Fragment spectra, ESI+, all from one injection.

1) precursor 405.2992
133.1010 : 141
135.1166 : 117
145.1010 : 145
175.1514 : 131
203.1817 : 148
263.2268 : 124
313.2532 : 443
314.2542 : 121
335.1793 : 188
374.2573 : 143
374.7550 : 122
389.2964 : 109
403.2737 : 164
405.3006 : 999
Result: Composition C25H41O4+; not identified further. Elutes at 391 s.

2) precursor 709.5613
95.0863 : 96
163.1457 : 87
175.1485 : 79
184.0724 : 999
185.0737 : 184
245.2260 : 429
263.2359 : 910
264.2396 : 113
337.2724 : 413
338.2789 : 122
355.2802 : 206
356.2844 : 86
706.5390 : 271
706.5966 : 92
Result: Unknown. Elutes at 389 s.

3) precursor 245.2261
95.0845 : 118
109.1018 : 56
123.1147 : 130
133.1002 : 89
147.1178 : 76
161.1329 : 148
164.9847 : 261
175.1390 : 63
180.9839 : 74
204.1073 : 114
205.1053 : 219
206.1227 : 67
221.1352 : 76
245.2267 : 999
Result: Best ion formula, uncertain: C18H29+. The call may need more than this one scan. Elutes at 389 s.

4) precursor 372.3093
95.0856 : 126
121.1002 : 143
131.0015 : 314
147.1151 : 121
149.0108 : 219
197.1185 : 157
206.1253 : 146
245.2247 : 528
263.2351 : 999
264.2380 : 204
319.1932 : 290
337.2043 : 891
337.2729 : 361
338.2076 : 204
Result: Best ion formula, uncertain: C21H42NO4+. This ion alone may not settle the call. Elutes at 386 s.

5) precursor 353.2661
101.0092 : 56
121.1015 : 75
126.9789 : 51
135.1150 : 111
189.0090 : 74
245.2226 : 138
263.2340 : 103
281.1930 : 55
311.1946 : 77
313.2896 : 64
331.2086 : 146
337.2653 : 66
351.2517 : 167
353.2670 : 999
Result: Best ion formula, uncertain: C21H37O4+. A better scan would help confirm this. Elutes at 400 s.

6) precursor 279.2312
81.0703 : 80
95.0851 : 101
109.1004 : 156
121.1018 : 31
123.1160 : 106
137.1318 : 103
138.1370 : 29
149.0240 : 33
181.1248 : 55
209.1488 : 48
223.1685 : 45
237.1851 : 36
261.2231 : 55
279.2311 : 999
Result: Probably FA 18:3, C18H30O2, as [M+H]+. Elutes at 383 s.
Assigned peaks: 81.0703 = C6H9+; 95.0851 = C7H11+; 109.1004 = C8H13+; 123.1160 = C9H15+; 137.1318 = C10H17+; 223.1685 = C14H23O2+ (loss of C4H8); 237.1851 = C15H25O2+ (loss of C3H6); 279.2311 = C18H31O2+ precursor

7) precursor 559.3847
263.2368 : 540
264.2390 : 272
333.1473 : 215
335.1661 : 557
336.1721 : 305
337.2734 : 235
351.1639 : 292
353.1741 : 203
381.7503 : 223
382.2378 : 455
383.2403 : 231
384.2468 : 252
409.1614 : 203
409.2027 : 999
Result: Not annotated. Elutes at 392 s.

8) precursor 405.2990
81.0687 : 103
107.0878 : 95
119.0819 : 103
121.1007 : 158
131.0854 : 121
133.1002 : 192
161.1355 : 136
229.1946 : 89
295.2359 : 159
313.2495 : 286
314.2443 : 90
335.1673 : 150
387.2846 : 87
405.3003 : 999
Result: A weak lead: MG 22:5, C25H40O4, [M+H]+. Elutes at 390 s.

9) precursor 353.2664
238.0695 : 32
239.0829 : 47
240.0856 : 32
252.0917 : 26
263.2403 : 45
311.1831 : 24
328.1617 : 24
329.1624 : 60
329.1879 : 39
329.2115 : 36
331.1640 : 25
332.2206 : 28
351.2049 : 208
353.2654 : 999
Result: Best ion formula, uncertain: C21H37O4+. A better scan would help confirm this. Elutes at 406 s.

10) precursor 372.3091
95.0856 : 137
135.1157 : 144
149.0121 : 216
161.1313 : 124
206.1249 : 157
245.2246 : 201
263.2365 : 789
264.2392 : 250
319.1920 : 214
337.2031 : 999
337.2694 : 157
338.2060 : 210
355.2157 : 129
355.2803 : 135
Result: Best ion formula, uncertain: C21H42NO4+. This ion alone may not settle the call. Some main peaks are unassigned, so the spectrum may be mixed. Elutes at 384 s.

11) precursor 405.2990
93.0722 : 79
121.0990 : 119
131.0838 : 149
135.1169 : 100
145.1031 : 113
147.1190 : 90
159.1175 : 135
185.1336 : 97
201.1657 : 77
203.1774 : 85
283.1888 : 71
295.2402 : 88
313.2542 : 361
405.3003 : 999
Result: Composition C25H41O4+; not identified further. A better scan would help confirm this. Elutes at 389 s.

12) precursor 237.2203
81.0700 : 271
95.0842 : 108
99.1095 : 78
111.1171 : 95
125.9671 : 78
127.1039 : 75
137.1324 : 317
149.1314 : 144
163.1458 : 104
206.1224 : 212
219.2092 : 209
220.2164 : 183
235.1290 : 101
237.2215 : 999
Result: C16H29O+; most likely C16H28O as [M+H]+. No structure assigned. Elutes at 403 s.
Ranked candidates for C16H28O [M+H]+: Isobornyl cyclohexanol, CC1C2CC(CC2C2CCCC(O)C2)C1(C)C: 0.19; not listed: 0.81
Assigned peaks: 81.0700 = C6H9+; 95.0842 = C7H11+; 111.1171 = C8H15+; 137.1324 = C10H17+; 149.1314 = C11H17+ (loss of C5H12O); 219.2092 = C16H27+ (loss of H2O); 237.2215 = C16H29O+ precursor

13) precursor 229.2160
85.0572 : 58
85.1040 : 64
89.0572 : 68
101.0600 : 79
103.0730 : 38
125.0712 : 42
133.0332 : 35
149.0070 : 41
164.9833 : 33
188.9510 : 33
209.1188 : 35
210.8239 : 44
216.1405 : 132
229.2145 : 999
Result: Best ion formula, uncertain: C14H29O2+. A better scan would help confirm this. Elutes at 382 s.

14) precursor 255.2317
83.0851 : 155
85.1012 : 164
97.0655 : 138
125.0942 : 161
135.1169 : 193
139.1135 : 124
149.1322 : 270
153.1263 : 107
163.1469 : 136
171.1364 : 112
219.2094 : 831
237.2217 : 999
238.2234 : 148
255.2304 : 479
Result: Probably FA 16:1, C16H30O2, as [M+H]+. Elutes at 402 s.
Assigned peaks: 83.0851 = C6H11+; 85.1012 = C6H13+; 97.0655 = C6H9O+; 135.1169 = C10H15+; 153.1263 = C10H17O+; 171.1364 = C10H19O2+ (loss of C6H12); 219.2094 = C16H27+ (loss of 2 H2O); 237.2217 = C16H29O+ (loss of H2O); 255.2304 = C16H31O2+ precursor

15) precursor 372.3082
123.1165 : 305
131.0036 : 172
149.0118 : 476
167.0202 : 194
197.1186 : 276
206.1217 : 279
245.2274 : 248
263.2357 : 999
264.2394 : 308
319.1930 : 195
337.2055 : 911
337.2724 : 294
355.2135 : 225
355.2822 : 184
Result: C21H42NO4+; most likely C21H38O4 as [M+NH4]+. No structure assigned. Elutes at 381 s.

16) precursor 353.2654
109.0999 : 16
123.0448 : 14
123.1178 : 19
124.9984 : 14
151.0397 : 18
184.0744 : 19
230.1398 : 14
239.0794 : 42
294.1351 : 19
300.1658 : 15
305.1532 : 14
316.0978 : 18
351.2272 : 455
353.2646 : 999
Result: Best ion formula, uncertain: C21H37O4+. A better scan would help confirm this. Elutes at 413 s.

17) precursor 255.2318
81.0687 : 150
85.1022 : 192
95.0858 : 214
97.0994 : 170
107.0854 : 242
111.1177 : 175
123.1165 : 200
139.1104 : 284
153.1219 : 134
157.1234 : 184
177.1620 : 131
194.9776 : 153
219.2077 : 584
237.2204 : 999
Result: Probably FA 16:1, C16H30O2, as [M+H]+. A better scan would help confirm this. Elutes at 400 s.
Assigned peaks: 81.0687 = C6H9+; 95.0858 = C7H11+; 107.0854 = C8H11+; 123.1165 = C9H15+; 139.1104 = C9H15O+; 177.1620 = C13H21+ (loss of C3H10O2); 237.2204 = C16H29O+ (loss of H2O)

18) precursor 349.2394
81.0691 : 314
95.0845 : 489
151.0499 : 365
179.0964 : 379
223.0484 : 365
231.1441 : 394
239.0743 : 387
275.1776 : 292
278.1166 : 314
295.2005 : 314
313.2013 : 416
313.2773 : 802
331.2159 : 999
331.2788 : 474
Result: Fragments with one fitting formula: 95.0845 C7H11+, 81.0691 C6H9+. Elutes at 414 s.

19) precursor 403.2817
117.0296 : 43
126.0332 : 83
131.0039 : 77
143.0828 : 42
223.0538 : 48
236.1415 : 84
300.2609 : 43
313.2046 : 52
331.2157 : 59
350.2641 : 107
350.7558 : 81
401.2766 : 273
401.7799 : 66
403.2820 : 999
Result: Not annotated. Elutes at 411 s.

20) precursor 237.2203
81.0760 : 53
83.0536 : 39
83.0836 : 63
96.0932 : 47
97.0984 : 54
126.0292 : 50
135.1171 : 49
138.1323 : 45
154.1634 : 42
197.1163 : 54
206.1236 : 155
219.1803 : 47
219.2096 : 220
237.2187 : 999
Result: Best ion formula, uncertain: C16H29O+. Elutes at 404 s.

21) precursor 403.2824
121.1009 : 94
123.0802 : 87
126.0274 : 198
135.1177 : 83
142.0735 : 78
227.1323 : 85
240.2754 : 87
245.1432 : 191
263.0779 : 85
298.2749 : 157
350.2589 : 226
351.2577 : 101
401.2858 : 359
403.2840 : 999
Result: Fragments with one fitting formula: 121.1009 C9H13+. Elutes at 408 s.

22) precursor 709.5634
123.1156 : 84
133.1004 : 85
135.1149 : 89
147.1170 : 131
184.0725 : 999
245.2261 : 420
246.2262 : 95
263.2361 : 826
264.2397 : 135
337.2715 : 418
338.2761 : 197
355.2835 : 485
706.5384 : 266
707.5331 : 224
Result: Fragments with one fitting formula: 147.1170 C11H15+, 133.1004 C10H13+. Elutes at 388 s.

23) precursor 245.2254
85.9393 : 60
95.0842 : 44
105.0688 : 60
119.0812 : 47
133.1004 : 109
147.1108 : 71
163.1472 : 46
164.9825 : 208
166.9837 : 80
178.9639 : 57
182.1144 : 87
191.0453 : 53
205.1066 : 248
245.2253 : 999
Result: Fragments with one fitting formula: 163.1472 C12H19+, 133.1004 C10H13+, 105.0688 C8H9+. Elutes at 381 s.

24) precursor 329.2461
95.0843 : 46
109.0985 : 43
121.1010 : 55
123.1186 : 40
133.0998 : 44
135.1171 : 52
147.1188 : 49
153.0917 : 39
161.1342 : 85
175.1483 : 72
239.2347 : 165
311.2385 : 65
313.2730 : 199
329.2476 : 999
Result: Composition C22H33O2+; not identified further. A better scan would help confirm this. Elutes at 413 s.

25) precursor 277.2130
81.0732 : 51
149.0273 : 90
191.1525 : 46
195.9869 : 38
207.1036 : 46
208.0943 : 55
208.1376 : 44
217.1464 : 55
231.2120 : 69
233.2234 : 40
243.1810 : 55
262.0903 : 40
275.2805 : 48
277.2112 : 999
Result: Composition C16H30NaO2+; not identified further. This ion alone may not settle the call. Elutes at 403 s.

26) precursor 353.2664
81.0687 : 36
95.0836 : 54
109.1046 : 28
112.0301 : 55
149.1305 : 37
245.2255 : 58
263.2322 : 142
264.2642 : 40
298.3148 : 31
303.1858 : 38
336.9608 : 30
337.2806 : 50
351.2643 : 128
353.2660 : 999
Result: Best ion formula, uncertain: C19H38NaO4+. This ion alone may not settle the call. Elutes at 397 s.

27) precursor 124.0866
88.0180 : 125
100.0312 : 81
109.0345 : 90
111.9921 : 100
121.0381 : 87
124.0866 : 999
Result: Best ion formula, uncertain: C6H10N3+. Elutes at 394 s.

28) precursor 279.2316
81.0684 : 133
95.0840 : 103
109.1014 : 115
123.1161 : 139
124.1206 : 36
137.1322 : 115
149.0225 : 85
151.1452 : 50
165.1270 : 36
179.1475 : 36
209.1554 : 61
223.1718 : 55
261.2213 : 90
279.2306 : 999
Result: Composition C18H31O2+; not identified further. Likely class: Fatty Acyls. Elutes at 384 s.
Assigned peaks: 81.0684 = C6H9+; 95.0840 = C7H11+; 109.1014 = C8H13+; 123.1161 = C9H15+; 137.1322 = C10H17+; 165.1270 = C11H17O+; 261.2213 = C18H29O+ (loss of H2O); 279.2306 = C18H31O2+ precursor

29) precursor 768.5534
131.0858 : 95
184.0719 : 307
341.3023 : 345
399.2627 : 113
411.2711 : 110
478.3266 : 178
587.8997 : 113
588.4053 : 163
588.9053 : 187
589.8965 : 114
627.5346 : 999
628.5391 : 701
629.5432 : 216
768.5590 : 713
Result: Losses from the precursor: C2H8NO4P to 627.5346. Fragments with one fitting formula: 131.0858 C10H11+. Elutes at 389 s.

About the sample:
Organism or sample type: Mus musculus
Mass spectrometer: maXis
This injection: health: autism spectrum disorder model
Study: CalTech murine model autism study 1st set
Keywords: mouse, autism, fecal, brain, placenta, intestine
